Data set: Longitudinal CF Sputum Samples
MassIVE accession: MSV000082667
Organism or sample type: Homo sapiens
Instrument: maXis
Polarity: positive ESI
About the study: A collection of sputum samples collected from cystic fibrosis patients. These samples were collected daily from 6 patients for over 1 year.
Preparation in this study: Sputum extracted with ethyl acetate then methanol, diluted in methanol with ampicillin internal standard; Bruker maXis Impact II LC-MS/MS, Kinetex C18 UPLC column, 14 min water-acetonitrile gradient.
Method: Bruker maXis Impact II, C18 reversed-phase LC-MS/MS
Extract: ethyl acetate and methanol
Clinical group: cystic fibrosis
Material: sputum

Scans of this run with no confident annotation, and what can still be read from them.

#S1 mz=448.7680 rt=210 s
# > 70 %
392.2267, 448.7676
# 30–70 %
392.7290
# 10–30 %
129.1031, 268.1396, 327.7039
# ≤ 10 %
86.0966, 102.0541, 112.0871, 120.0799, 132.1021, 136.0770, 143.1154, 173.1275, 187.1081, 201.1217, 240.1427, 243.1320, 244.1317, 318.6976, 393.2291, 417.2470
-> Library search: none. Formula: undetermined. Small ions: 132.1021 C6H14NO2+, 120.0799 C8H10N+, 102.0541 C4H8NO2+, 86.0966 C5H12N+.

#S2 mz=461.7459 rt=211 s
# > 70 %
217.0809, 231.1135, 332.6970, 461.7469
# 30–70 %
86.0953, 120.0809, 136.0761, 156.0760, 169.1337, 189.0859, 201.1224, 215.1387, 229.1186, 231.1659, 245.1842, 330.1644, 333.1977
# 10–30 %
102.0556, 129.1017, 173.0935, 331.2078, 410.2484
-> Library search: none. Formula: undetermined. Small ions: 169.1337 C9H17N2O+, 156.0760 C6H10N3O2+, 129.1017 C6H13N2O+, 120.0809 C8H10N+.

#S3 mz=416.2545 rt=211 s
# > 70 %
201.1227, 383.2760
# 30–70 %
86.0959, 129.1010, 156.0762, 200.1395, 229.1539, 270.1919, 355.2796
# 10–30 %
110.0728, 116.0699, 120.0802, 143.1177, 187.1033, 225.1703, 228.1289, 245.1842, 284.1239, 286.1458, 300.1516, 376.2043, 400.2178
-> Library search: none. Formula: undetermined. Small ions: 156.0762 C6H10N3O2+, 143.1177 C7H15N2O+, 120.0802 C8H10N+, 116.0699 C5H10NO2+, 86.0959 C5H12N+.

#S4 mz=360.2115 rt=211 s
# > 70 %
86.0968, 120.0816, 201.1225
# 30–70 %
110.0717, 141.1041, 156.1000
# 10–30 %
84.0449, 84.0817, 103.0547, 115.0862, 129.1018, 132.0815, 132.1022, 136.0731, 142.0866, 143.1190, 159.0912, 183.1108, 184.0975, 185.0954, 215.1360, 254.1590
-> Best ion formula, uncertain: C16H30N3O6+. Confidence 0.59.
Peaks:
- 254.1590 C10H24NO6+
- 201.1225 C9H17N2O3+
- 185.0954 C13H13O+
- 159.0912 C10H11N2+
- 142.0866 C7H12NO2+
- 132.1022 C6H14NO2+
- 129.1018 C6H13N2O+
- 115.0862 C5H11N2O+
- 110.0717 C5H8N3+
- 103.0547 C8H7+
- 86.0968 C5H12N+
- 84.0449 C4H6NO+
Chance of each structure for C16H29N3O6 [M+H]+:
- Leu-Asp-Leu, CC(C)CC(N)C(=O)NC(CC(=O)O)C(=O)NC(CC(C)C)C(=O)O, p=0.14
- Asp-Ile-Leu, CCC(C)C(NC(=O)C(N)CC(=O)O)C(=O)NC(CC(C)C)C(=O)O, p=0.09
- Asp-Leu-Leu, CC(C)CC(NC(=O)C(CC(C)C)NC(=O)C(N)CC(=O)O)C(=O)O, p=0.08
- Asp-Ile-Ile, CCC(C)C(NC(=O)C(NC(=O)C(N)CC(=O)O)C(C)CC)C(=O)O, p=0.06
- Asp-Leu-Ile, CCC(C)C(NC(=O)C(CC(C)C)NC(=O)C(N)CC(=O)O)C(=O)O, p=0.05
- something else, p=0.58

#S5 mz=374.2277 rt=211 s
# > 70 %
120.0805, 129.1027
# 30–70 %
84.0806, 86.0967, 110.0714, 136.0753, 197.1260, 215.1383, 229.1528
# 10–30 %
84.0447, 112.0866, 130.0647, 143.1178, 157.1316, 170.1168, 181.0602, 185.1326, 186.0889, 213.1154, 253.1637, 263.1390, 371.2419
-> C17H32N3O6+; most likely C17H31N3O6 as [M+H]+. No structure assigned. A better scan would help confirm this. Confidence 0.89.
Peaks:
- 263.1390 C14H19N2O3+
- 253.1637 C11H25O6+
- 215.1383 C10H19N2O3+
- 185.1326 C14H17+
- 181.0602 C8H9N2O3+
- 170.1168 C9H16NO2+
- 143.1178 C7H15N2O+
- 136.0753 C8H10NO+
- 130.0647 C9H8N+
- 129.1027 C6H13N2O+
- 120.0805 C8H10N+
- 112.0866 C5H10N3+
- 110.0714 C5H8N3+
- 86.0967 C5H12N+
- 84.0806 C5H10N+
- 84.0447 C4H6NO+

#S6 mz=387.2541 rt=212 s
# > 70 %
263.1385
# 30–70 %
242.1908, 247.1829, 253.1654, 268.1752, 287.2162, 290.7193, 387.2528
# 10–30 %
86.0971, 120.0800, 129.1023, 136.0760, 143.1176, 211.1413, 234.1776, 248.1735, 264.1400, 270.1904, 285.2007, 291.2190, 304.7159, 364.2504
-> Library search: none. Formula: undetermined. Small ions: 143.1176 C7H15N2O+, 129.1023 C6H13N2O+, 120.0800 C8H10N+.

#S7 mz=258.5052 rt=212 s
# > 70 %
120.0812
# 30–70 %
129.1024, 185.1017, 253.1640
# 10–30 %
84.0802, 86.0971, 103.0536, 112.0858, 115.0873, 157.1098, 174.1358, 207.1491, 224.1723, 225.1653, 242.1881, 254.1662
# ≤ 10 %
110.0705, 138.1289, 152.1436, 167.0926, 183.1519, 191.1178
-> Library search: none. Formula: undetermined.

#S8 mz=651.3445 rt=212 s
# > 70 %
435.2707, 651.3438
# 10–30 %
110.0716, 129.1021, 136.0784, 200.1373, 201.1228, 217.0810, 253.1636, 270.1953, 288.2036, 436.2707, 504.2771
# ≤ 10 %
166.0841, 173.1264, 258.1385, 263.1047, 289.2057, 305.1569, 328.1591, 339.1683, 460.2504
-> C29H47N8O9+; most likely C29H46N8O9 as [M+H]+. No structure assigned. A better scan would help confirm this. Confidence 0.76.
Peaks:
- 651.3438 C29H47N8O9+ precursor
- 504.2771 C20H38N7O8+
- 460.2504 C18H34N7O7+
- 436.2707 C25H34N5O2+
- 328.1591 C12H26NO9+
- 305.1569 C10H21N6O5+
- 270.1953 C17H24N3+
- 253.1636 C11H25O6+
- 217.0810 C8H13N2O5+
- 201.1228 C9H17N2O3+
- 129.1021 C6H13N2O+
- 110.0716 C5H8N3+

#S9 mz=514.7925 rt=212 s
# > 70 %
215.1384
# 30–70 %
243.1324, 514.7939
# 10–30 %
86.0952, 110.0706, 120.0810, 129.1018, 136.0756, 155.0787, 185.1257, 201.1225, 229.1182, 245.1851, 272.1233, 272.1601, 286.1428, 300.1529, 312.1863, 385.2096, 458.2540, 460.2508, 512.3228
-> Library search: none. Formula: undetermined. Small ions: 136.0756 C8H10NO+, 129.1018 C6H13N2O+, 120.0810 C8H10N+, 110.0706 C5H8N3+.

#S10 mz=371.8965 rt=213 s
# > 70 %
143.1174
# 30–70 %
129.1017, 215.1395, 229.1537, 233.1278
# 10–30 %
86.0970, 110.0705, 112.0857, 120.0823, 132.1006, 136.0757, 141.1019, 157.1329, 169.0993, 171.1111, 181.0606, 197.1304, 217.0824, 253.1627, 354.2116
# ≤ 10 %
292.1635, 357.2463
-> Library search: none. Formula: undetermined. Small ions: 157.1329 C8H17N2O+, 143.1174 C7H15N2O+, 141.1019 C7H13N2O+, 136.0757 C8H10NO+, 129.1017 C6H13N2O+, 110.0705 C5H8N3+.

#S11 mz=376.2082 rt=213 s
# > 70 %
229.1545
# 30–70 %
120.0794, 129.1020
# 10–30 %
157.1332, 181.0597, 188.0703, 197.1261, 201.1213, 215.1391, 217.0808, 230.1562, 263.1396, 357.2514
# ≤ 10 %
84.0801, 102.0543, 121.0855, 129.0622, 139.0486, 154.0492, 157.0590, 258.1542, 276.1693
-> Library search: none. Formula: undetermined. Small ions: 157.1332 C8H17N2O+, 154.0492 C7H8NO3+, 129.1020 C6H13N2O+, 102.0543 C4H8NO2+, 84.0801 C5H10N+.

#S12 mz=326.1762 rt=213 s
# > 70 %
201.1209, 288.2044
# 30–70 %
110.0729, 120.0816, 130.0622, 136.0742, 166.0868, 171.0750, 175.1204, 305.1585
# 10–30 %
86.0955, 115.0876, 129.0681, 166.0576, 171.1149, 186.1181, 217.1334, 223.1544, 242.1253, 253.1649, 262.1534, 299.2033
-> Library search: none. Formula: undetermined.

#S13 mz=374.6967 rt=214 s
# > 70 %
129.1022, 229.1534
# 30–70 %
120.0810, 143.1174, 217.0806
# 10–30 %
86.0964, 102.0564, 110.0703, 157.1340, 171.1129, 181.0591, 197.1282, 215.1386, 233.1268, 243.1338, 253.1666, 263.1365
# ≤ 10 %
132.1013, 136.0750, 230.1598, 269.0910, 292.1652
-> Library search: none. Formula: undetermined. Small ions: 143.1174 C7H15N2O+, 132.1013 C6H14NO2+, 129.1022 C6H13N2O+, 120.0810 C8H10N+, 86.0964 C5H12N+.

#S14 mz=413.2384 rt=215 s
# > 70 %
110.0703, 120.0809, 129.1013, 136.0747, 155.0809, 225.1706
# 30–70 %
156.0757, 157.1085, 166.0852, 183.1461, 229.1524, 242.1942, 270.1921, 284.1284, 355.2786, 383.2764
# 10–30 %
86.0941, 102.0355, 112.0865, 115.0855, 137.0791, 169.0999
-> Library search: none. Formula: undetermined. Small ions: 156.0757 C6H10N3O2+, 155.0809 C7H11N2O2+, 120.0809 C8H10N+, 112.0865 C5H10N3+.

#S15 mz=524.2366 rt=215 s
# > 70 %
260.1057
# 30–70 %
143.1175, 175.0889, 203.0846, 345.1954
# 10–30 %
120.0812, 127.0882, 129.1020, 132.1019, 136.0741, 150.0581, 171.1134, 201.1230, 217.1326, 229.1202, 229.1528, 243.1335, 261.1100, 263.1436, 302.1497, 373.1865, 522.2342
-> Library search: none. Formula: undetermined. Small ions: 143.1175 C7H15N2O+, 132.1019 C6H14NO2+, 129.1020 C6H13N2O+.

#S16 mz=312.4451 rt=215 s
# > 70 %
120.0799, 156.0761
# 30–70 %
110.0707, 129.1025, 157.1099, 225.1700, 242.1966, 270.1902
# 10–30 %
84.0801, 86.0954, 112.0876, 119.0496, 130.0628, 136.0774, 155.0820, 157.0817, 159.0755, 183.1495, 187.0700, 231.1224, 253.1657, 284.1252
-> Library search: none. Formula: undetermined. Small ions: 110.0707 C5H8N3+, 84.0801 C5H10N+.

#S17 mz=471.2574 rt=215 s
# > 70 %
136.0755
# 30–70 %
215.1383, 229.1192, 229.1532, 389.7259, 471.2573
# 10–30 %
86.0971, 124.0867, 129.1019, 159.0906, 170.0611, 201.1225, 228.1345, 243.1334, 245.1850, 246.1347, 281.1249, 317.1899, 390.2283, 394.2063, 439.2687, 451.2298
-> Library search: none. Formula: undetermined. Small ions: 159.0906 C10H11N2+, 136.0755 C8H10NO+, 129.1019 C6H13N2O+, 124.0867 C6H10N3+.

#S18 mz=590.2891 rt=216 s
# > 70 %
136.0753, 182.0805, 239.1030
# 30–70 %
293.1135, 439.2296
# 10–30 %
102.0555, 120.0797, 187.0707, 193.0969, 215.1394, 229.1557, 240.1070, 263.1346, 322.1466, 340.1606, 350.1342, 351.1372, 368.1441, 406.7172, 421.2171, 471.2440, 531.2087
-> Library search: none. Formula: undetermined. Small ions: 136.0753 C8H10NO+.

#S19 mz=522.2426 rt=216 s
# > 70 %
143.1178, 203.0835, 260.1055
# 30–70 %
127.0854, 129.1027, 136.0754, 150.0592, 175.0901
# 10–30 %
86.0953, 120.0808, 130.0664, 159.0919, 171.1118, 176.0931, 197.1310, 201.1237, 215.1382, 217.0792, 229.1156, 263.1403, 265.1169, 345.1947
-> Best ion formula, uncertain: C21H40N5O6S2+. Confidence 0.69.
Peaks:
- 345.1947 C15H29N4O3S+
- 265.1169 C13H17N2O4+
- 229.1156 C8H15N5O3+•
- 217.0792 C12H13N2S+
- 215.1382 C10H19N2O3+
- 203.0835 C8H15N2O2S+
- 201.1237 C9H17N2O3+
- 175.0901 C7H15N2OS+
- 171.1118 C8H15N2O2+
- 159.0919 C10H11N2+
- 143.1178 C7H15N2O+
- 136.0754 C8H10NO+
- 129.1027 C6H13N2O+
- 127.0854 C6H11N2O+
- 120.0808 C8H10N+
- 86.0953 C5H12N+

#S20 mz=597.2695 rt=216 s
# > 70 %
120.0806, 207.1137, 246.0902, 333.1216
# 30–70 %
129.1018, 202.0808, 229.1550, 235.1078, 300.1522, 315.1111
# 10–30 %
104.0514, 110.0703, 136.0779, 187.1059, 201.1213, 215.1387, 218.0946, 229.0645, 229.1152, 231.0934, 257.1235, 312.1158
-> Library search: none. Formula: undetermined. Small ions: 129.1018 C6H13N2O+, 120.0806 C8H10N+, 110.0703 C5H8N3+.

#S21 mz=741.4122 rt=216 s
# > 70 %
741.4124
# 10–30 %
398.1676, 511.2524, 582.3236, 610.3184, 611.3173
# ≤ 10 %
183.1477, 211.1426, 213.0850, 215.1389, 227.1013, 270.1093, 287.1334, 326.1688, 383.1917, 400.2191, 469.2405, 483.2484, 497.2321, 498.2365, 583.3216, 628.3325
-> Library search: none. Formula: undetermined.

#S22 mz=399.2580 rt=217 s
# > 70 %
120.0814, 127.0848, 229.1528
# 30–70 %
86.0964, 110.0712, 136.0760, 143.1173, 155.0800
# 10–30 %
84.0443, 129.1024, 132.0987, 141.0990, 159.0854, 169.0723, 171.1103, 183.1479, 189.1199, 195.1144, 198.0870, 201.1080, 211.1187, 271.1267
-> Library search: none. Formula: undetermined. Small ions: 143.1173 C7H15N2O+, 129.1024 C6H13N2O+, 110.0712 C5H8N3+, 86.0964 C5H12N+, 84.0443 C4H6NO+.
